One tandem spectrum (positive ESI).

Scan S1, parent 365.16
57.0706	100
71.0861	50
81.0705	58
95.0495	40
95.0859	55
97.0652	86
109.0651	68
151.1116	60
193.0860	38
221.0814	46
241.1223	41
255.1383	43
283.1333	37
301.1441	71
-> Small ions: 109.0651 C7H9O+, 97.0652 C6H9O+, 95.0859 C7H11+, 95.0495 C6H7O+, 81.0705 C6H9+, 71.0861 C5H11+, 57.0706 C4H9+. RT = 430 s

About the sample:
Organism or sample type: Euphorbiaceae
Mass spectrometer: Q-Exactive Plus
Study design: A collection of crude ethyl acetate extracts from New Caledonian Euphorbiaceae plant species, profiled by untargeted LC-MS/MS for natural product discovery and molecular networking. Each run is a different plant sample, so there is no designed comparison between conditions.
Preparation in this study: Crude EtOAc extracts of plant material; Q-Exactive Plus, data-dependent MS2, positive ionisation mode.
This injection: setting: New Caledonia; method: Q-Exactive Plus, ddMS2, positive mode; extract: ethyl acetate; material: plant crude extract
Data set: New Caledonian Euphorbiaceae part1
MassIVE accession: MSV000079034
